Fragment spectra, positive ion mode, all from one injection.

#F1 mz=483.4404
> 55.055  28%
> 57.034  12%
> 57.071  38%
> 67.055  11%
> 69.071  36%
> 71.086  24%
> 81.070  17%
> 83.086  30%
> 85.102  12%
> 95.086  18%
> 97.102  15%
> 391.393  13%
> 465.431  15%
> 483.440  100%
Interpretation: Tentatively the lipid MG 27:1 (C30H58O4, [M+H]+). Estimated probability 0.87. It comes off at 9.4 min.
Peaks:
483.440 = C30H59O4+ precursor
465.431 = C30H57O3+ loss of H2O
391.393 = C27H51O+ loss of C3H8O3
97.102 = C7H13+
95.086 = C7H11+
85.102 = C6H13+
83.086 = C6H11+
81.070 = C6H9+
71.086 = C5H11+
69.071 = C5H9+
67.055 = C5H7+
57.071 = C4H9+
57.034 = C3H5O+
55.055 = C4H7+

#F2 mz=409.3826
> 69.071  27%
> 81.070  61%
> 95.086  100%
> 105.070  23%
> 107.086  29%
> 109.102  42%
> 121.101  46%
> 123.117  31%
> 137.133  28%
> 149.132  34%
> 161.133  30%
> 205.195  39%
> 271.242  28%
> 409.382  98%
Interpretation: Ion formula C30H49+; adduct and structure open. A better scan would help confirm this. Estimated probability 0.92. It comes off at 11.0 min.
Peaks:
409.382 = C30H49+ precursor
271.242 = C20H31+
205.195 = C15H25+
161.133 = C12H17+
149.132 = C11H17+
137.133 = C10H17+
123.117 = C9H15+
121.101 = C9H13+
109.102 = C8H13+
107.086 = C8H11+
105.070 = C8H9+
95.086 = C7H11+
81.070 = C6H9+
69.071 = C5H9+

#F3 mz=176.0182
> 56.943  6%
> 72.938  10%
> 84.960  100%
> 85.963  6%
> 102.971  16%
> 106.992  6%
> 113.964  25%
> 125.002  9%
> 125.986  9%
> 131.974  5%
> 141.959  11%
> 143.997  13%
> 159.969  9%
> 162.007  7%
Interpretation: Likely inorganic or metal-containing ion. Estimated probability 0.65. It comes off at 12.3 min.

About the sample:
Acquired on: Q Exactive Plus
Preparation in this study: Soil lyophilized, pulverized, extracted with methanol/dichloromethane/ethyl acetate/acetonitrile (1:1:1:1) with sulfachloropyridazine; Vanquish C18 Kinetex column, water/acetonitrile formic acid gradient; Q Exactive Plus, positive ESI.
Setting: city: Vestavia Hills
State: AL
Material: backyard soil
Extract: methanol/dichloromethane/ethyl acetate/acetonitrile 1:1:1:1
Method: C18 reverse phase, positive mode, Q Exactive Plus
Dataset: Universtiy of Oklahoma USA soils 2019
